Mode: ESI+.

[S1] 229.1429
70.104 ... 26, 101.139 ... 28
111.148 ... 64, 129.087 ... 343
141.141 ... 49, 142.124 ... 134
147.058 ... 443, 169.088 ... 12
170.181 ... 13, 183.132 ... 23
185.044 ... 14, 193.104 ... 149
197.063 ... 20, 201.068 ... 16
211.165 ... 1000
The ion is C12H21O4+. This scan alone may not settle the call. Much of the strong signal is not assigned to this ion. tR 5.1 min.

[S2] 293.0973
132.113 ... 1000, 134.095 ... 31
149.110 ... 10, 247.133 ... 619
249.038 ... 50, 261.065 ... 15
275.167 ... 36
Ion formula probably C10H17N2O8+. This ion alone may not settle the call. Much of the strong signal is not assigned to this ion. tR 5.1 min.

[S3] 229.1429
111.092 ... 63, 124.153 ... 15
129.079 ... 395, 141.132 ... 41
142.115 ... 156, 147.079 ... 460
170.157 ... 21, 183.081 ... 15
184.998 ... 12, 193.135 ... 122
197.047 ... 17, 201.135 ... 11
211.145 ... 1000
Ion formula probably C12H21O4+. This scan alone may not settle the call. Much of the strong signal is not assigned to this ion. tR 5.0 min.

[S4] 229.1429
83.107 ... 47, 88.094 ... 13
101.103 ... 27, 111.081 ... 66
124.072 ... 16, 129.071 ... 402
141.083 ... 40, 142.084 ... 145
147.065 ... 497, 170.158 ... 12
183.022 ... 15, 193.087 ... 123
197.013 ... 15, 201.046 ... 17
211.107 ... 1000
Ion formula probably C12H21O4+. This scan alone may not settle the call. Much of the strong signal is not assigned to this ion. tR 5.1 min.

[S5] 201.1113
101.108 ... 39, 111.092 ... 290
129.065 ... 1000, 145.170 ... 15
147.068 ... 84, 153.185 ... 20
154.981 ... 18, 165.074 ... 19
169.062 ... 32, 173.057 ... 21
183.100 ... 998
Ion formula probably C10H17O4+. This scan alone may not settle the call. Much of the strong signal is not assigned to this ion. tR 5.0 min.

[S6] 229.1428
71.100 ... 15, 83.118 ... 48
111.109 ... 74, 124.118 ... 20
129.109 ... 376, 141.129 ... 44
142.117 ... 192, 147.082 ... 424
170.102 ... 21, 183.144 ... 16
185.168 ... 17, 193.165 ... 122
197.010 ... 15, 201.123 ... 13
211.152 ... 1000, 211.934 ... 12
Ion formula probably C12H21O4+. This scan alone may not settle the call. Much of the strong signal is not assigned to this ion. tR 4.8 min.

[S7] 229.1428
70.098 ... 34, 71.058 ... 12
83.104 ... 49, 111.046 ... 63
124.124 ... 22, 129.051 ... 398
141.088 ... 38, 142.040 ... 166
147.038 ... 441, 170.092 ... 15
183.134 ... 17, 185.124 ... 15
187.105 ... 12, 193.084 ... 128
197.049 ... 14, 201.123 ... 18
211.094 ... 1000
Ion formula probably C12H21O4+. This scan alone may not settle the call. Much of the strong signal is not assigned to this ion. tR 4.9 min.

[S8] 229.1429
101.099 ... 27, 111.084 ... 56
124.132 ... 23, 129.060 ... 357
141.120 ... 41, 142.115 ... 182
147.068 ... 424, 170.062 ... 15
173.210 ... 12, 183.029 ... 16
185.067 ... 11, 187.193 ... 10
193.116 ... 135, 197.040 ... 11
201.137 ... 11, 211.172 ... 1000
Ion formula probably C12H21O4+. This scan alone may not settle the call. Much of the strong signal is not assigned to this ion. tR 4.8 min.

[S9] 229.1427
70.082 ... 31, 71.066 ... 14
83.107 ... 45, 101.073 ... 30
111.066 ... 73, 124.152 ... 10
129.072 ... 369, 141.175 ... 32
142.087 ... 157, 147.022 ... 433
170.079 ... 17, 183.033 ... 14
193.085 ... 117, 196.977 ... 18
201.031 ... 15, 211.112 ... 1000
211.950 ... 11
The ion is C12H21O4+. This scan alone may not settle the call. Much of the strong signal is not assigned to this ion. tR 5.0 min.

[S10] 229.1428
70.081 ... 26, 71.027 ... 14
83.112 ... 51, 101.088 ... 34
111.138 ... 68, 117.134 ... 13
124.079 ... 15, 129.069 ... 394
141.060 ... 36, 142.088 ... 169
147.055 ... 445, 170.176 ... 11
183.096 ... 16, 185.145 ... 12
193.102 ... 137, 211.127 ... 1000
Ion formula probably C12H21O4+. This scan alone may not settle the call. Much of the strong signal is not assigned to this ion. tR 4.9 min.

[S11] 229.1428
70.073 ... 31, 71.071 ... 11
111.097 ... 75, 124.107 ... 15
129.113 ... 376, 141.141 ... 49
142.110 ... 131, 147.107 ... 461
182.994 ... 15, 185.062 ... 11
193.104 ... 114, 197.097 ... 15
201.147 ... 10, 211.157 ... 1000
Ion formula probably C12H21O4+. This scan alone may not settle the call. Much of the strong signal is not assigned to this ion. tR 5.1 min.

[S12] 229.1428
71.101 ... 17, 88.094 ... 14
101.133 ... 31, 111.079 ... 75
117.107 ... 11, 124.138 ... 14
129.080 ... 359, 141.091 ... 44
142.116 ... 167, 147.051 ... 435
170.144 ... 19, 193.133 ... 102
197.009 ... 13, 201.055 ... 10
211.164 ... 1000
The ion is C12H21O4+. This scan alone may not settle the call. Much of the strong signal is not assigned to this ion. tR 4.8 min.

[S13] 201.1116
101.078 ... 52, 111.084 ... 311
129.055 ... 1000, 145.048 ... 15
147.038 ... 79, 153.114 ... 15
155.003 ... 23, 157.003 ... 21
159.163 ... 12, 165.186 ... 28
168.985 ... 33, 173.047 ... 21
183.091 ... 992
Ion formula probably C10H17O4+. This scan alone may not settle the call. Much of the strong signal is not assigned to this ion. tR 5.1 min.

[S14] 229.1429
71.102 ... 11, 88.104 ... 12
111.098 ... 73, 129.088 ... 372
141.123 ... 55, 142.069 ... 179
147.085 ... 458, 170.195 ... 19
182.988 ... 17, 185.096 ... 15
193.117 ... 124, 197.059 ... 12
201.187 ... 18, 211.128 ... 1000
Ion formula probably C12H21O4+. This scan alone may not settle the call. Much of the strong signal is not assigned to this ion. tR 5.0 min.

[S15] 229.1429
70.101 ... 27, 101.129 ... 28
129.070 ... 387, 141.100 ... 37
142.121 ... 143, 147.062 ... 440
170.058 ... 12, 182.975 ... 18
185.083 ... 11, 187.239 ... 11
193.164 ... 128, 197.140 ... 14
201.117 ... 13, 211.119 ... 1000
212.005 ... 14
Ion formula probably C12H21O4+. This scan alone may not settle the call. Much of the strong signal is not assigned to this ion. tR 5.1 min.

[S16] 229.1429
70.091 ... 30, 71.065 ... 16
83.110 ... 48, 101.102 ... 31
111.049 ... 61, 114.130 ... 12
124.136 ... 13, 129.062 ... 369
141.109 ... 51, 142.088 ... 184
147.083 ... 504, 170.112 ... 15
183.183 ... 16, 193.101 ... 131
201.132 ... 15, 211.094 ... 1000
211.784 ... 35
Ion formula probably C12H21O4+. This scan alone may not settle the call. Much of the strong signal is not assigned to this ion. tR 4.9 min.

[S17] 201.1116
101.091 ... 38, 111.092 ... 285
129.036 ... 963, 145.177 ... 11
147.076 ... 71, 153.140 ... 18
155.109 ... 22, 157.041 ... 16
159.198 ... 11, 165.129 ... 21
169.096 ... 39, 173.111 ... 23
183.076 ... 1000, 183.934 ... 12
Ion formula probably C10H17O4+. This scan alone may not settle the call. Much of the strong signal is not assigned to this ion. tR 5.1 min.

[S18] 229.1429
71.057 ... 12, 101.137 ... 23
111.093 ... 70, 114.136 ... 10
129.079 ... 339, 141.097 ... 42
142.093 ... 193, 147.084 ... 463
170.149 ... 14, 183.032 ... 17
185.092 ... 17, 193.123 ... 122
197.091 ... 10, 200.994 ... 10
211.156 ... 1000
Ion formula probably C12H21O4+. This scan alone may not settle the call. Much of the strong signal is not assigned to this ion. tR 4.8 min.

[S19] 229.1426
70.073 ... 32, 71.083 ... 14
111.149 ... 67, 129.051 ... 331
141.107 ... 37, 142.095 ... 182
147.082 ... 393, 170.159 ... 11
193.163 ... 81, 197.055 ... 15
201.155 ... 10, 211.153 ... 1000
Ion formula probably C12H21O4+. This scan alone may not settle the call. Much of the strong signal is not assigned to this ion. tR 4.8 min.

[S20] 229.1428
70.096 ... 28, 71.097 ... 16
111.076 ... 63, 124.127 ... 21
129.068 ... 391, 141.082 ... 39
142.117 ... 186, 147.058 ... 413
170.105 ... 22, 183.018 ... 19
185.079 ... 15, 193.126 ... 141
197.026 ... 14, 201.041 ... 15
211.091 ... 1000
The ion is C12H21O4+. This scan alone may not settle the call. Much of the strong signal is not assigned to this ion. tR 4.9 min.

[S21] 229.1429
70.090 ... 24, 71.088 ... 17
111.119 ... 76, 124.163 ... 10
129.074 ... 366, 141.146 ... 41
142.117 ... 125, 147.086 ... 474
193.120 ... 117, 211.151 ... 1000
The ion is C12H21O4+. This scan alone may not settle the call. Much of the strong signal is not assigned to this ion. tR 5.1 min.

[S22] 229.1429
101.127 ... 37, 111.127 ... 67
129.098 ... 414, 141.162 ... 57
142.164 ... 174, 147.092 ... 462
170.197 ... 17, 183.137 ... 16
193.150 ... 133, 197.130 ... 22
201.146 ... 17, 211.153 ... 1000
Ion formula probably C12H21O4+. This scan alone may not settle the call. Much of the strong signal is not assigned to this ion. tR 4.9 min.

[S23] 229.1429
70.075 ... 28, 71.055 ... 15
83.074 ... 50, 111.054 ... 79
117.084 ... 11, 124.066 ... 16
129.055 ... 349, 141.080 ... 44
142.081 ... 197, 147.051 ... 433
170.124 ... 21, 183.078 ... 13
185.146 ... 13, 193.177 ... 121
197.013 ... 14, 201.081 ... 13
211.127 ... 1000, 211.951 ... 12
Ion formula probably C12H21O4+. This scan alone may not settle the call. Much of the strong signal is not assigned to this ion. tR 4.7 min.

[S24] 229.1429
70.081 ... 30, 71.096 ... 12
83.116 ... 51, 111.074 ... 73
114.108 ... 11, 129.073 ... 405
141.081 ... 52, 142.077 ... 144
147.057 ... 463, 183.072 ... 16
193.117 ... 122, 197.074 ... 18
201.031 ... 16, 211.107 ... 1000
The ion is C12H21O4+. This scan alone may not settle the call. Much of the strong signal is not assigned to this ion. tR 5.0 min.

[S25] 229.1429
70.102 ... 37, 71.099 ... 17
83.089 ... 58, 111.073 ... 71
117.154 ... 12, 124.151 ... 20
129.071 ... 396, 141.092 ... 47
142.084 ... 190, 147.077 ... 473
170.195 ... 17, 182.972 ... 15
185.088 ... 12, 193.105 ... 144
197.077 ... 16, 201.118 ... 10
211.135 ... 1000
Ion formula probably C12H21O4+. This scan alone may not settle the call. tR 4.9 min.

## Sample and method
Sample origin: Homo sapiens
Instrument: LTQ Orbitrap Velos (Thermo Scientific)
Run details: material: maternal plasma
Data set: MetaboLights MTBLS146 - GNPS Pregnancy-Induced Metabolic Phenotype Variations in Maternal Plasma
Tags: Homo sapiens
